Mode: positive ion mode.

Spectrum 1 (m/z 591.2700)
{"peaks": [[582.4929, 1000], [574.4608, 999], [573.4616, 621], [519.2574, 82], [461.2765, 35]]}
Ion formula probably C36H40NaO6+. This ion alone may not settle the call. Some main peaks are unassigned, so the spectrum may be mixed. Eluted at 13.0 min.

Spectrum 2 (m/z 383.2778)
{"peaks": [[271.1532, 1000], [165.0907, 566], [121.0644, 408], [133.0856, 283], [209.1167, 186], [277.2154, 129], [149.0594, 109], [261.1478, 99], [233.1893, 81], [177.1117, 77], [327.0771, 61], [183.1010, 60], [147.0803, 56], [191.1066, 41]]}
[M+H]+ of C22H38O5, probably Triton X-45(n=4), CC(C)(C)CC(C)(C)c1ccc(OCCOCCOCCOCCO)cc1. Eluted at 12.7 min.
Ranked candidates for C22H38O5 [M+H]+: Triton X-45(n=4), CC(C)(C)CC(C)(C)c1ccc(OCCOCCOCCOCCO)cc1 (0.75) | other (0.25)
Peak formulas, by exact mass: 277.2154: C18H29O2+ (*CCOCCOc1ccc(C(C)(C)CC(C)(C)C)cc1) | 271.1532: C14H23O5+ (*c1ccc(OCCOCCOCCOCCO)cc1) | 233.1893: C16H25O+ (*CCOc1ccc(C(C)(C)CC(C)(C)C)cc1) | 209.1167: C12H17O3+ | 191.1066: C12H15O2+ | 183.1010: C10H15O3+ | 165.0907: C10H13O2+ | 149.0594: C9H9O2+ | 147.0803: C10H11O+ | 121.0644: C8H9O+

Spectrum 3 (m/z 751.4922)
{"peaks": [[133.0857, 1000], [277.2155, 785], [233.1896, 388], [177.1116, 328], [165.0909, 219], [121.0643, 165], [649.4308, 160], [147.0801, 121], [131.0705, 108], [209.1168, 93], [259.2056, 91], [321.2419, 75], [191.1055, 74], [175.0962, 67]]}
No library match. Formula: undetermined. Small ions: 165.0909 C10H13O2+, 133.0857 C6H13O3+, 131.0705 C6H11O3+, 121.0643 C8H9O+. Eluted at 12.1 min.

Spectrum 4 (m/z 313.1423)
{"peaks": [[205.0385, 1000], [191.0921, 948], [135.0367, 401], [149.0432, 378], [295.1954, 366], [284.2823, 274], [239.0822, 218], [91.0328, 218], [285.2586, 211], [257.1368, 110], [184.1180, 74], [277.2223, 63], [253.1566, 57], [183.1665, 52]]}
Ion formula C19H21O4+; adduct and structure open. A better scan would help confirm this. Some main peaks are unassigned, so the spectrum may be mixed. Eluted at 12.8 min.

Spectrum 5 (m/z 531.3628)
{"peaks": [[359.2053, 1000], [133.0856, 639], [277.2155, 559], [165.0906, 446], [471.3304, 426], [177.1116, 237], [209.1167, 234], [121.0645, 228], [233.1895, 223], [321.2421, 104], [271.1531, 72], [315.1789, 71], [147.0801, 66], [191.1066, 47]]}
Ion formula probably C27H51N2O8+. Eluted at 12.6 min.
Ranked candidates for C27H47NO8 [M+NH4]+: CC(C)(C)CC(C)(C)c1ccc(OCCOCCOCCOCCOCCOCCOC(N)=O)cc1 (in silico) (0.20) | other (0.80)
Peak formulas, by exact mass: 471.3304: C26H47O7+ | 359.2053: C18H31O7+ | 321.2421: C20H33O3+ | 315.1789: C16H27O6+ | 277.2155: C18H29O2+ | 271.1531: C14H23O5+ | 233.1895: C16H25O+ | 209.1167: C12H17O3+ | 191.1066: C12H15O2+ | 165.0906: C10H13O2+ | 147.0801: C10H11O+ | 121.0645: C8H9O+

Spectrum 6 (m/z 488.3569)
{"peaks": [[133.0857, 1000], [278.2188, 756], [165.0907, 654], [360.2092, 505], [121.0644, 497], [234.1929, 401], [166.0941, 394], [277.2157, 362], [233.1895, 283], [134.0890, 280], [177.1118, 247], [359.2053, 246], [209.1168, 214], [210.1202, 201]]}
Tentatively CC(C)(C)CC(C)(C)c1ccc(OCCOCCOCCOCCOCCOCCO)cc1 (C26H46O7, [M+NH4]+). Eluted at 12.2 min.
Ranked candidates for C26H46O7 [M+NH4]+: CC(C)(C)CC(C)(C)c1ccc(OCCOCCOCCOCCOCCOCCO)cc1 (0.64) | other (0.36)
Peak formulas, by exact mass: 359.2053: C18H31O7+ | 233.1895: C16H25O+ | 209.1168: C12H17O3+ | 165.0907: C10H13O2+ | 121.0644: C8H9O+

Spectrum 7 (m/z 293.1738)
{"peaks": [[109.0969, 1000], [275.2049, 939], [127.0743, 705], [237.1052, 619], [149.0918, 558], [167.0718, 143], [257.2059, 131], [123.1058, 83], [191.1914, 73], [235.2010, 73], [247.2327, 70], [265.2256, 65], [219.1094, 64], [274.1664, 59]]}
Ion formula C17H25O4+; adduct and structure open. A better scan would help confirm this. Some main peaks are unassigned, so the spectrum may be mixed. Eluted at 12.4 min.

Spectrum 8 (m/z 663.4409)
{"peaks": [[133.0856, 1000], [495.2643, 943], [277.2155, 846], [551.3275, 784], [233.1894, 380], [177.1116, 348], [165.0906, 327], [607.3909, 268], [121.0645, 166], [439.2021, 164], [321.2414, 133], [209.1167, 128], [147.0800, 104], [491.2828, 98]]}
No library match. Formula: undetermined. Small ions: 133.0856 C6H13O3+, 121.0645 C8H9O+. Eluted at 12.3 min.

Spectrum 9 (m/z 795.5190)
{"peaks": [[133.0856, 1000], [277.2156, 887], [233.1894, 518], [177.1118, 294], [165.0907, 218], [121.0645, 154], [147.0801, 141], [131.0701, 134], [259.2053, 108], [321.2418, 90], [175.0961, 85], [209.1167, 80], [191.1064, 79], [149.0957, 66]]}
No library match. Formula: undetermined. Small ions: 165.0907 C10H13O2+, 149.0957 C10H13O+, 133.0856 C6H13O3+, 131.0701 C6H11O3+, 121.0645 C8H9O+. Eluted at 12.3 min.

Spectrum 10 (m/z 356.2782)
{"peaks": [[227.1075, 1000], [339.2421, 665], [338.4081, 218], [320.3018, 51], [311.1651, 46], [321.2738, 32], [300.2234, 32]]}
Ion formula C20H38NO4+; adduct and structure open. A better scan would help confirm this. Some main peaks are unassigned, so the spectrum may be mixed. Eluted at 12.9 min.

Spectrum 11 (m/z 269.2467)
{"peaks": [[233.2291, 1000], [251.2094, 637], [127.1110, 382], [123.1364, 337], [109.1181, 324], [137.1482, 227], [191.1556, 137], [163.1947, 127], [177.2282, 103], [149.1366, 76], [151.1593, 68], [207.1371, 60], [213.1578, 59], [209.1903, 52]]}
Ion formula C17H33O2+; adduct and structure open. A better scan would help confirm this. Some main peaks are unassigned, so the spectrum may be mixed. Eluted at 12.1 min.

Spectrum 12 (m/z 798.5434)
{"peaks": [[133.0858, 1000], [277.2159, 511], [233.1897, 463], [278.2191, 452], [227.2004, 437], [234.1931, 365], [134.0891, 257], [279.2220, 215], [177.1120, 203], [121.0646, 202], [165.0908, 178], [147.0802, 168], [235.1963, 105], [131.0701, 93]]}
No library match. Formula: undetermined. Small ions: 165.0908 C10H13O2+, 133.0858 C6H13O3+, 131.0701 C6H11O3+, 121.0646 C8H9O+. Eluted at 12.6 min.

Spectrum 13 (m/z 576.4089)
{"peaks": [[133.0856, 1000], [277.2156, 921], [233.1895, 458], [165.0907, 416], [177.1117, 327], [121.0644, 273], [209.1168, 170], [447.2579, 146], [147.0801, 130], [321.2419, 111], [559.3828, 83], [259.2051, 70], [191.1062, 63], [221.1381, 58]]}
Tentatively Anapoe-X-114, CC(C)(C)CC(C)(C)c1ccc(OCCOCCOCCOCCOCCOCCOCCOCCO)cc1 (C30H54O9, [M+NH4]+). Eluted at 12.2 min.
Ranked candidates for C30H54O9 [M+NH4]+: Anapoe-X-114, CC(C)(C)CC(C)(C)c1ccc(OCCOCCOCCOCCOCCOCCOCCOCCO)cc1 (0.61) | other (0.39)
Peak formulas, by exact mass: 559.3828: C30H55O9+ | 447.2579: C22H39O9+ | 277.2156: C18H29O2+ | 259.2051: C18H27O+ | 233.1895: C16H25O+ | 221.1381: C10H21O5+ | 209.1168: C12H17O3+ | 191.1062: C12H15O2+ | 177.1117: C8H17O4+ | 165.0907: C10H13O2+ | 147.0801: C10H11O+ | 133.0856: C6H13O3+ | 121.0644: C8H9O+

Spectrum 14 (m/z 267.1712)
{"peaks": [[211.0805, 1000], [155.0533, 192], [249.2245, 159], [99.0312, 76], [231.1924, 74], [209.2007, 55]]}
Ion formula probably C12H28O4P+. A better scan would help confirm this. Some main peaks are unassigned, so the spectrum may be mixed. Eluted at 12.1 min.

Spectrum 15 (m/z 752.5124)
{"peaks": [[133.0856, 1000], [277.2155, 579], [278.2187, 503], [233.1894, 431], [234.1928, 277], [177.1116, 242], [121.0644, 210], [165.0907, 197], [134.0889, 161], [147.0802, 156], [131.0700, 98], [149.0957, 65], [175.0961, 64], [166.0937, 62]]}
Tentatively CC(C)(C)CC(C)(C)c1ccc(OCCOCCOCCOCCOCCOCCOCCOCCOCCOCCOCCOCCO)cc1 or a related isomer (C38H70O13, [M+NH4]+). Eluted at 12.5 min.
Ranked candidates for C38H70O13 [M+NH4]+: CC(C)(C)CC(C)(C)c1ccc(OCCOCCOCCOCCOCCOCCOCCOCCOCCOCCOCCOCCO)cc1 (0.29) | CCCCCCCCc1ccc(OCCOCCOCCOCCOCCOCCOCCOCCOCCOCCOCCOCCO)cc1 (0.12) | other (0.59)
Peak formulas, by exact mass: 277.2155: C18H29O2+ | 233.1894: C16H25O+ | 177.1116: C8H17O4+ | 175.0961: C8H15O4+ | 165.0907: C10H13O2+ | 149.0957: C10H13O+ | 147.0802: C10H11O+ | 133.0856: C6H13O3+ | 131.0700: C6H11O3+ | 121.0644: C8H9O+

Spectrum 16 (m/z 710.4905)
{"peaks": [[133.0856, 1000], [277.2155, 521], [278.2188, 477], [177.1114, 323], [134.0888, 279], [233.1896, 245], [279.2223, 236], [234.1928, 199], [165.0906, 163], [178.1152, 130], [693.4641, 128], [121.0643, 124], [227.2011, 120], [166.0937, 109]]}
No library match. Formula: undetermined. Mass differences fit NH3 to 693.4641. Small ions: 133.0856 C6H13O3+, 121.0643 C8H9O+. Eluted at 12.8 min.

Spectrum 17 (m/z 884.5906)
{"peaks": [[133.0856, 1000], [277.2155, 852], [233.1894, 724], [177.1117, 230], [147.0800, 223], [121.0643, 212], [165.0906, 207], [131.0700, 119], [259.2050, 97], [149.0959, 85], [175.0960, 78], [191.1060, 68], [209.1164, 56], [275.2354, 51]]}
C44H86NO16+; most likely C44H82O16 as [M+NH4]+. No structure assigned. Eluted at 12.0 min.
Ranked candidates for C44H82O16 [M+NH4]+: CC(C)(C)CC(C)(C)c1ccc(OCCOCCOCCOCCOCCOCCOCCOCCOCCOCCOCCOCCOCCOCCOCCO)cc1 (0.36) | CCCCCCCCc1ccc(OCCOCCOCCOCCOCCOCCOCCOCCOCCOCCOCCOCCOCCOCCOCCO)cc1 (0.12) | other (0.52)
Peak formulas, by exact mass: 277.2155: C18H29O2+ | 275.2354: C19H31O+ | 259.2050: C18H27O+ | 233.1894: C16H25O+ | 209.1164: C12H17O3+ | 191.1060: C12H15O2+ | 177.1117: C8H17O4+ | 175.0960: C8H15O4+ | 165.0906: C10H13O2+ | 149.0959: C10H13O+ | 147.0800: C10H11O+ | 133.0856: C6H13O3+ | 131.0700: C6H11O3+ | 121.0643: C8H9O+

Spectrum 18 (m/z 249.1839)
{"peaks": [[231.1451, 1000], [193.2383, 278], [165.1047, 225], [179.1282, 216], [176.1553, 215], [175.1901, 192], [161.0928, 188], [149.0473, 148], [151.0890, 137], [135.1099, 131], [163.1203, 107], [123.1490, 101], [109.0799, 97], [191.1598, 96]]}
Ion formula C16H25O2+; adduct and structure open. A better scan would help confirm this. Some main peaks are unassigned, so the spectrum may be mixed. Eluted at 12.8 min.

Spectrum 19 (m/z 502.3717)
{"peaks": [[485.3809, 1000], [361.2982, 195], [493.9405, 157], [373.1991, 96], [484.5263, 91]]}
Ion formula C27H52NO7+; adduct and structure open. A better scan would help confirm this. Some main peaks are unassigned, so the spectrum may be mixed. Eluted at 13.0 min.

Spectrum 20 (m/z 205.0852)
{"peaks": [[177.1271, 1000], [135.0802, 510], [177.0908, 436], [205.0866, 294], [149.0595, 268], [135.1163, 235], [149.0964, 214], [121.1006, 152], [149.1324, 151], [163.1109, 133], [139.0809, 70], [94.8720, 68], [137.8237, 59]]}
Ion formula probably C12H13O3+. Eluted at 13.0 min.
Peak formulas, by exact mass: 205.0866: C12H13O3+ precursor | 177.0908: C11H13O2+ | 149.0964: C10H13O+ | 149.0595: C9H9O2+ | 135.0802: C9H11O+ | 121.1006: C9H13+

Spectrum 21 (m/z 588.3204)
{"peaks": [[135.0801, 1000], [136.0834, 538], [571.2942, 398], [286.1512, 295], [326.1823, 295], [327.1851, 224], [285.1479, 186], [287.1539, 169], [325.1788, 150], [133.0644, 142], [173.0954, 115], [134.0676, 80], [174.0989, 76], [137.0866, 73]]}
Ion formula probably C36H44NO6+. What was isolated is the M+2 isotope of that ion. Eluted at 13.0 min.

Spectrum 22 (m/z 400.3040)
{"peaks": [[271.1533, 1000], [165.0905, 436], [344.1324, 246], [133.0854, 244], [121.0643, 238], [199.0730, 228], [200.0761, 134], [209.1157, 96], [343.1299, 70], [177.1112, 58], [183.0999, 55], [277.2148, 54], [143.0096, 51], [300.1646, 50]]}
Tentatively Triton X-45(n=4), CC(C)(C)CC(C)(C)c1ccc(OCCOCCOCCOCCO)cc1 or a related isomer (C22H38O5, [M+NH4]+). Eluted at 12.0 min.
Ranked candidates for C22H38O5 [M+NH4]+: Triton X-45(n=4), CC(C)(C)CC(C)(C)c1ccc(OCCOCCOCCOCCO)cc1 (0.41) | CCCCCC(C)(C)c1ccc(OCCOCCOCCOCCO)cc1 (0.04) | other (0.55)
Peak formulas, by exact mass: 271.1533: C14H23O5+ | 209.1157: C12H17O3+ | 165.0905: C10H13O2+ | 121.0643: C8H9O+

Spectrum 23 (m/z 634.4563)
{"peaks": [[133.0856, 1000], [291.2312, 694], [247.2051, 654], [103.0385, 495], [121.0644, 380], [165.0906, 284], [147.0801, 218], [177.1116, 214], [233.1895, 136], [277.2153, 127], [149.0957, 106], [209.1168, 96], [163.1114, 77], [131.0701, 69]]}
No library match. Formula candidates: C37H65NO5P+ (100% of fragment height). Small ions: 163.1114 C11H15O+, 149.0957 C10H13O+, 133.0856 C6H13O3+, 131.0701 C6H11O3+, 121.0644 C8H9O+, 103.0385 C4H7O3+. Eluted at 12.0 min.

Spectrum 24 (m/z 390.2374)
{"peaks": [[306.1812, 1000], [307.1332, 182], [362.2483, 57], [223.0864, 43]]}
Ion formula probably C21H32N3O4+. Eluted at 12.9 min.
Peak formulas, by exact mass: 306.1812: C16H24N3O3+

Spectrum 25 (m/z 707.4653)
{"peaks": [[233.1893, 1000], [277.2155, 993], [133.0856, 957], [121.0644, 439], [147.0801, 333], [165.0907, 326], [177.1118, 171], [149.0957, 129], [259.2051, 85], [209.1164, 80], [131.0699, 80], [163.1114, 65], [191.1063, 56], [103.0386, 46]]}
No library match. Formula candidates: C35H67N2O12+ (100% of fragment height); C47H63O5+ (98% of fragment height). Small ions: 163.1114 C11H15O+, 149.0957 C10H13O+, 133.0856 C6H13O3+, 131.0699 C6H11O3+, 121.0644 C8H9O+. Eluted at 12.6 min.

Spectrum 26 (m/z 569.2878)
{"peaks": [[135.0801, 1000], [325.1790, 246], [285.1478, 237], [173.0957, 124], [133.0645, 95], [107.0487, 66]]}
Tentatively CC(C)(c1ccc(O)cc1)c1ccc(OCC(O)COc2ccc(C(C)(C)c3ccc(OCC4CO4)cc3)cc2)cc1 or a related isomer (C36H40O6, [M+H]+). Eluted at 12.9 min.
Ranked candidates for C36H40O6 [M+H]+: CC1(C)c2ccc(cc2)OCC(O)COc2ccc(cc2)C(C)(C)c2ccc(cc2)OCC(O)COc2ccc1cc2 (0.30) | CC(C)(c1ccc(O)cc1)c1ccc(OCC(O)COc2ccc(C(C)(C)c3ccc(OCC4CO4)cc3)cc2)cc1 (0.25) | other (0.45)
Peak formulas, by exact mass: 325.1790: C21H25O3+ | 285.1478: C18H21O3+ | 173.0957: C12H13O+ | 135.0801: C9H11O+ | 133.0645: C9H9O+ | 107.0487: C7H7O+

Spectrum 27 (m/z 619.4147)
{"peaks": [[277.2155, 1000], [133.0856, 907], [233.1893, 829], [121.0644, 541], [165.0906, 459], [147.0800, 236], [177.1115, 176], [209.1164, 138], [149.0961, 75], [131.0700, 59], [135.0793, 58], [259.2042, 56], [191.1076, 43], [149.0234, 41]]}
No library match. Formula: undetermined. Small ions: 149.0961 C10H13O+, 133.0856 C6H13O3+, 131.0700 C6H11O3+, 121.0644 C8H9O+. Eluted at 12.3 min.

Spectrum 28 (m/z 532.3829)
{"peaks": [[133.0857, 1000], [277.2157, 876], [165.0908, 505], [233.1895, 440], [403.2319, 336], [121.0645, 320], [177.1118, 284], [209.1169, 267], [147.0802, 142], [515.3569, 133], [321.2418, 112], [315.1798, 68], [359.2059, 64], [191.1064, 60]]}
[M+NH4]+ of C28H50O8, probably CC(C)(C)CC(C)(C)c1ccc(OCCOCCOCCOCCOCCOCCOCCO)cc1. Class: Benzene and substituted derivatives. Eluted at 12.5 min.
Ranked candidates for C28H50O8 [M+NH4]+: CC(C)(C)CC(C)(C)c1ccc(OCCOCCOCCOCCOCCOCCOCCO)cc1 (0.74) | other (0.26)
Peak formulas, by exact mass: 515.3569: C28H51O8+ | 403.2319: C20H35O8+ (*c1ccc(OCCOCCOCCOCCOCCOCCOCCO)cc1) | 359.2059: C18H31O7+ | 315.1798: C16H27O6+ | 277.2157: C18H29O2+ (*CCOCCOc1ccc(C(C)(C)CC(C)(C)C)cc1) | 233.1895: C16H25O+ (*CCOc1ccc(C(C)(C)CC(C)(C)C)cc1) | 209.1169: C12H17O3+ | 191.1064: C12H15O2+ | 165.0908: C10H13O2+ | 147.0802: C10H11O+ | 121.0645: C8H9O+

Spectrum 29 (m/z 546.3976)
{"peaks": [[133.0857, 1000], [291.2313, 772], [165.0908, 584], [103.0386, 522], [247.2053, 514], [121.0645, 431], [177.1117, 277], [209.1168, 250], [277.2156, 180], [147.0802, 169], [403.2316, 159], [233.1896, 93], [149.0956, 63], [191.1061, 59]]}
Tentatively CCCCCCCCCc1ccc(OCCOCCOCCOCCOCCOCCOCCO)cc1 or a related isomer (C29H52O8, [M+NH4]+). Eluted at 12.4 min.
Ranked candidates for C29H52O8 [M+NH4]+: CCCCCCCCCc1ccc(OCCOCCOCCOCCOCCOCCOCCO)cc1 (0.21) | CCCCCCC(C)(C)c1ccc(OCCOCCOCCOCCOCCOCCOCCO)cc1 (0.17) | other (0.62)
Peak formulas, by exact mass: 403.2316: C20H35O8+ | 291.2313: C19H31O2+ | 277.2156: C18H29O2+ | 247.2053: C17H27O+ | 233.1896: C16H25O+ | 209.1168: C12H17O3+ | 191.1061: C12H15O2+ | 165.0908: C10H13O2+ | 149.0956: C10H13O+ | 147.0802: C10H11O+ | 121.0645: C8H9O+ | 103.0386: C4H7O3+

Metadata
Organism or sample type: Homo sapiens
Acquired on: LTQ Orbitrap Velos
Study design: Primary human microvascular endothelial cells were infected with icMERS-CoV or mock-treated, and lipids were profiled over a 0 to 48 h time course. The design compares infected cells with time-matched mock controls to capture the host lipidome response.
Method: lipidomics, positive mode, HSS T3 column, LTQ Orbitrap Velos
Treatment: icMERS-CoV infection
Time: 0 h
Material: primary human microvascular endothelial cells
Extract: MPLEx chloroform phase (lipids)
Data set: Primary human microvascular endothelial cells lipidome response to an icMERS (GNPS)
